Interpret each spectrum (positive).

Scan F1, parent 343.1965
strong (>30%): 110.070 [C5H8N3+] 116.068 129.103 [C6H13N2O+] 178.073 229.115
medium (5-30%): 86.100 134.083 157.095 [C7H13N2O2+] 158.062 179.084 183.115 227.137 [C11H19N2O3+] 242.062 267.141 296.094 298.085 298.825 341.172
Result: Ion formula probably C15H27N4O5+. A better scan would help confirm this. RT 1.9 min.

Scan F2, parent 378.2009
strong (>30%): 136.075 [C8H10NO+] 263.137 [C14H19N2O3+] 279.132 [C14H19N2O4+ loss of C5H9NO] 378.200 [C19H28N3O5+ precursor]
medium (5-30%): 116.071 [C5H10NO2+] 218.114 [C8H16N3O4+] 246.110 264.140 280.133
weak (<5%): 100.078 119.047 137.080 147.041 181.097 217.134 [C13H17N2O+] 235.141 358.147 361.176 [C19H25N2O5+ loss of NH3]
Result: [M+H]+ of C19H27N3O5; a weak lead is Val-Tyr-Pro, CC(C)C(N)C(=O)NC(Cc1ccc(O)cc1)C(=O)N1CCCC1C(=O)O or something close to it. Likely class: Carboxylic acids and derivatives. RT 1.9 min.
Chance of each structure for C19H27N3O5 [M+H]+: Val-Tyr-Pro, CC(C)C(N)C(=O)NC(Cc1ccc(O)cc1)C(=O)N1CCCC1C(=O)O (0.13); NCCCCC(=O)NC(Cc1ccc(O)cc1)C(=O)N1CCCC1C(=O)O (in silico) (0.11); Tyr-Val-Pro, CC(C)C(NC(=O)C(N)Cc1ccc(O)cc1)C(=O)N1CCCC1C(=O)O (0.07); something else (0.69)

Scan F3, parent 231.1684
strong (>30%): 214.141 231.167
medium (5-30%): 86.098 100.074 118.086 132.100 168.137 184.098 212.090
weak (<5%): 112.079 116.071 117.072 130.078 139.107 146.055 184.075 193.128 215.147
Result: Likely formula C11H22N2O3 ([M+H]+, ion C11H23N2O3+). RT 1.9 min.

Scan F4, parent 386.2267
strong (>30%): 386.226 [C18H32N3O6+ precursor]
medium (5-30%): 156.076 [C6H10N3O2+] 340.224 [C17H30N3O4+ loss of CH2O2] 384.210
weak (<5%): 110.070 [C5H8N3+] 116.072 [C5H10NO2+] 136.075 [C8H10NO+] 141.101 [C7H13N2O+] 152.075 156.053 164.066 [C4H10N3O4+] 170.079 173.093 [C7H13N2O3+] 182.085 242.104 [C11H16NO5+] 305.141 341.224 384.130
Result: Ion formula probably C18H32N3O6+. A better scan would help confirm this. RT 2.0 min.

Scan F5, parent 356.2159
strong (>30%): 356.215 [C17H30N3O5+ precursor]
medium (5-30%): 110.072 [C5H8N3+] 156.074 310.210 [C16H28N3O3+ loss of CH2O2]
weak (<5%): 86.089 116.072 [C5H10NO2+] 129.101 [C6H13N2O+] 145.085 [C7H13O3+] 213.111 [C11H17O4+] 215.137 [C10H19N2O3+] 221.029 229.148 243.134 [C11H19N2O4+] 245.114 311.208 337.133 349.195 354.163
Result: Ion formula probably C17H30N3O5+. A better scan would help confirm this. RT 2.0 min.

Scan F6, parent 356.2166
strong (>30%): 356.215 [C17H30N3O5+ precursor]
medium (5-30%): 110.071 [C5H8N3+] 156.075 [C6H10N3O2+] 310.211 [C16H28N3O3+ loss of CH2O2]
weak (<5%): 84.045 [C4H6NO+] 116.071 [C5H10NO2+] 128.064 147.112 [C6H15N2O2+] 236.040 238.121 [C16H16NO+] 242.150 [C11H20N3O3+] 281.084 310.177 [C15H24N3O4+ loss of C2H6O] 311.221 312.224 336.132 340.657 354.191
Result: Ion formula probably C17H30N3O5+. A better scan would help confirm this. RT 2.0 min.

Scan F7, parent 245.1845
strong (>30%): 86.097 [C5H12N+] 245.184 [C12H25N2O3+ precursor]
medium (5-30%): 114.093 132.100 [C6H14NO2+] 210.146 228.157 [C12H22NO3+ loss of NH3]
weak (<5%): 97.065 [C6H9O+] 127.057 129.139 [C7H17N2+] 136.074 184.064 199.999 216.973 221.035 227.165 228.109 240.140 243.183
Result: Likely formula C12H24N2O3 ([M+H]+, ion C12H25N2O3+). RT 2.0 min.

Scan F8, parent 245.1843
strong (>30%): 245.185 [C12H25N2O3+ precursor]
medium (5-30%): 86.097 [C5H12N+] 114.091 [C6H12NO+] 132.101 [C6H14NO2+] 228.158 [C12H22NO3+ loss of NH3]
weak (<5%): 87.082 87.103 97.064 [C6H9O+] 98.057 123.116 [C9H15+] 144.079 178.142 [C8H20NO3+ loss of C4H5N] 181.864 193.141 199.178 [C11H23N2O+ loss of CH2O2] 207.065 226.108 227.118
Result: Likely formula C12H24N2O3 ([M+H]+, ion C12H25N2O3+). Likely class: Carboxylic acids and derivatives. RT 2.0 min.

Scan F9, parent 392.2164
strong (>30%): 136.074 [C8H10NO+] 277.154 [C15H21N2O3+] 392.214 [C20H30N3O5+ precursor]
medium (5-30%): 99.083 114.091 [C6H12NO+] 116.072 [C5H10NO2+] 120.081 [C8H10N+] 205.096 [C11H13N2O2+] 232.134 [C14H18NO2+] 249.159 [C14H21N2O2+] 260.129 [C15H18NO3+]
weak (<5%): 141.132 164.833 180.124 [C7H18NO4+] 204.146 258.103 279.137 [C19H19O2+] 319.158
Result: [M+H]+ of C20H29N3O5; a weak lead is Leu-Tyr-Pro, CC(C)CC(N)C(=O)NC(Cc1ccc(O)cc1)C(=O)N1CCCC1C(=O)O or something close to it. RT 2.0 min.
Chance of each structure for C20H29N3O5 [M+H]+: Leu-Tyr-Pro, CC(C)CC(N)C(=O)NC(Cc1ccc(O)cc1)C(=O)N1CCCC1C(=O)O (0.08); Ile-Tyr-Pro, CCC(C)C(N)C(=O)NC(Cc1ccc(O)cc1)C(=O)N1CCCC1C(=O)O (0.05); Tyr-Ile-Pro, CCC(C)C(NC(=O)C(N)Cc1ccc(O)cc1)C(=O)N1CCCC1C(=O)O (0.04); Tyr-Leu-Pro, CC(C)CC(NC(=O)C(N)Cc1ccc(O)cc1)C(=O)N1CCCC1C(=O)O (0.04); NCCCCCC(=O)NC(Cc1ccc(O)cc1)C(=O)N1CCCC1C(=O)O (in silico) (0.03); something else (0.76)

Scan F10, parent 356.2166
strong (>30%): 356.217 [C17H30N3O5+ precursor]
medium (5-30%): 110.072 [C5H8N3+] 156.078 310.211 [C16H28N3O3+ loss of CH2O2] 321.213 342.165 354.159
weak (<5%): 132.102 [C6H14NO2+] 148.094 155.118 [C8H15N2O+] 166.143 191.080 [C10H11N2O2+] 219.146 223.101 237.144 [C9H21N2O5+] 337.198 347.681 354.192
Result: Ion formula probably C17H30N3O5+. A better scan would help confirm this. RT 2.0 min.

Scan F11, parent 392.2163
strong (>30%): 136.074 [C8H10NO+] 260.124 [C10H18N3O5+] 277.151 [C15H21N2O3+] 392.215 [C20H30N3O5+ precursor]
medium (5-30%): 84.080 [C5H10N+] 116.071 [C5H10NO2+] 197.164 [C11H21N2O+] 232.134 [C14H18NO2+] 245.107 [C17H13N2+] 245.144 249.156 315.684 342.168 382.190 384.165 389.727 390.155 390.205
Result: Ion formula probably C20H30N3O5+. A better scan would help confirm this. RT 2.1 min.
Chance of each structure for C20H29N3O5 [M+H]+: Leu-Tyr-Pro, CC(C)CC(N)C(=O)NC(Cc1ccc(O)cc1)C(=O)N1CCCC1C(=O)O (0.11); Ile-Tyr-Pro, CCC(C)C(N)C(=O)NC(Cc1ccc(O)cc1)C(=O)N1CCCC1C(=O)O (0.06); Tyr-Leu-Pro, CC(C)CC(NC(=O)C(N)Cc1ccc(O)cc1)C(=O)N1CCCC1C(=O)O (0.06); Tyr-Ile-Pro, CCC(C)C(NC(=O)C(N)Cc1ccc(O)cc1)C(=O)N1CCCC1C(=O)O (0.03); something else (0.74)

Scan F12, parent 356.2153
strong (>30%): 310.211 [C16H28N3O3+ loss of CH2O2] 356.215 [C17H30N3O5+ precursor]
medium (5-30%): 110.070 [C5H8N3+] 132.104 145.877 147.112 [C6H15N2O2+] 156.081 [C11H10N+] 175.073 201.115 340.143 340.197 354.206
weak (<5%): 102.090 [C5H12NO+] 181.105 219.145 256.159 277.073 301.121
Result: Ion formula probably C17H30N3O5+. A better scan would help confirm this. RT 2.1 min.

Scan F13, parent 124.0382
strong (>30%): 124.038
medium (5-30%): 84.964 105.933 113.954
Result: Ion formula probably C6H6NO2+. RT 2.1 min.

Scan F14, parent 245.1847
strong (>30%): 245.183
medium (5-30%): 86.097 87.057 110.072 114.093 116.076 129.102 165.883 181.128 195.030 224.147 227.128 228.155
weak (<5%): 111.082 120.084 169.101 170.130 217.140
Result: Ion formula probably C12H25N2O3+. RT 2.1 min.

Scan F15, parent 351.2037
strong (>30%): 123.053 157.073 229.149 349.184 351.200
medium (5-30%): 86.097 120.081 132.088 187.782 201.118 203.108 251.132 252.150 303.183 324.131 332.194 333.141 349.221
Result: Ion formula probably C17H27N4O4+. A better scan would help confirm this. RT 2.1 min.

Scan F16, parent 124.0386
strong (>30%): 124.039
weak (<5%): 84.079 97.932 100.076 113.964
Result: Ion formula probably C6H6NO2+. RT 2.1 min.

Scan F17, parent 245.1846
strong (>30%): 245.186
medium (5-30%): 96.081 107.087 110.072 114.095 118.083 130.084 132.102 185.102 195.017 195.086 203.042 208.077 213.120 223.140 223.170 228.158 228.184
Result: The ion is C12H25N2O3+. A better scan would help confirm this. RT 2.1 min.

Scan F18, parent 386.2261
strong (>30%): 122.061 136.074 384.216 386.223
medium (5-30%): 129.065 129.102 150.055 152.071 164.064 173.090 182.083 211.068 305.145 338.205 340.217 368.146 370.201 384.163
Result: Ion formula probably C18H32N3O6+. A better scan would help confirm this. RT 2.1 min.

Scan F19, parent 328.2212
strong (>30%): 213.157 [C11H21N2O2+] 328.221 [C16H30N3O4+ precursor]
medium (5-30%): 116.071 [C5H10NO2+] 185.165 [C10H21N2O+] 196.131 [C11H18NO2+] 215.139 [C10H19N2O3+] 280.162 [C14H22N3O3+ loss of C2H8O] 326.166 326.200
weak (<5%): 86.098 114.091 [C6H12NO+] 117.073 168.139 [C10H18NO+] 186.166 211.140 212.147 214.161 229.155 [C11H21N2O3+ loss of C5H9NO]
Result: Likely formula C16H29N3O4 ([M+H]+, ion C16H30N3O4+). RT 2.1 min.
Chance of each structure for C16H29N3O4 [M+H]+: Ile-Val-Pro, CCC(C)C(N)C(=O)NC(C(=O)N1CCCC1C(=O)O)C(C)C (0.14); Val-Ile-Pro, CCC(C)C(NC(=O)C(N)C(C)C)C(=O)N1CCCC1C(=O)O (0.11); Val-Leu-Pro, CC(C)CC(NC(=O)C(N)C(C)C)C(=O)N1CCCC1C(=O)O (0.11); Leu-Val-Pro, CC(C)CC(N)C(=O)NC(C(=O)N1CCCC1C(=O)O)C(C)C (0.10); something else (0.54)

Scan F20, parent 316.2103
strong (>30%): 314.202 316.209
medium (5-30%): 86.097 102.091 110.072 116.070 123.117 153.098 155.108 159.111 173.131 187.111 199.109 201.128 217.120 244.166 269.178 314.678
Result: Ion formula probably C16H30NO5+. A better scan would help confirm this. RT 2.1 min.

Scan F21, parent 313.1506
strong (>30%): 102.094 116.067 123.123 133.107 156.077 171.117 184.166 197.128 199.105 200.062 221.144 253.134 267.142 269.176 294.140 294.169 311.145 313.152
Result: Ion formula probably C16H22N2NaO3+. This ion alone may not settle the call. Much of the strong signal is not assigned to this ion. RT 2.1 min.

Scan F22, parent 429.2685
strong (>30%): 429.269 [C20H37N4O6+ precursor]
medium (5-30%): 116.071 [C5H10NO2+] 168.138 [C10H18NO+] 187.140 195.145 [C6H19N4O3+] 196.150 213.157 [C11H21N2O2+] 217.116 [C9H17N2O4+] 269.187 314.206 [C15H28N3O4+] 315.165 [C13H23N4O5+] 427.161 427.250
weak (<5%): 86.097 [C5H12N+] 167.153 [C10H19N2+] 229.152 [C11H21N2O3+] 240.138 286.212 [C14H28N3O3+]
Result: Ion formula probably C20H37N4O6+. A better scan would help confirm this. RT 2.1 min.

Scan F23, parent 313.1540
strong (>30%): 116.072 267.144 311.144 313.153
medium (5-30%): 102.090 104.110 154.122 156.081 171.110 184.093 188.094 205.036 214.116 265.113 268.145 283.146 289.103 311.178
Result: Ion formula probably C16H22N2NaO3+. This ion alone may not settle the call. RT 2.2 min.

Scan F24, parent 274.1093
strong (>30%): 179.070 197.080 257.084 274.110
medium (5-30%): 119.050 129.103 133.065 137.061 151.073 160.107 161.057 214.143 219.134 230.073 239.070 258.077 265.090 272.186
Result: Precursor loses NH3 to 257.084. By mass alone: 129.103 C6H13N2O+. No formula scored well. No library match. RT 2.2 min.

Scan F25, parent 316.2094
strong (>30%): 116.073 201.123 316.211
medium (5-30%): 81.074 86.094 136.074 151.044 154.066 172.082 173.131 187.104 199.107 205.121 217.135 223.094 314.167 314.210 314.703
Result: Ion formula probably C16H30NO5+. A better scan would help confirm this. Much of the strong signal is not assigned to this ion. RT 2.2 min.

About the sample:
Source: Mus musculus
MS platform: maXis
Preparation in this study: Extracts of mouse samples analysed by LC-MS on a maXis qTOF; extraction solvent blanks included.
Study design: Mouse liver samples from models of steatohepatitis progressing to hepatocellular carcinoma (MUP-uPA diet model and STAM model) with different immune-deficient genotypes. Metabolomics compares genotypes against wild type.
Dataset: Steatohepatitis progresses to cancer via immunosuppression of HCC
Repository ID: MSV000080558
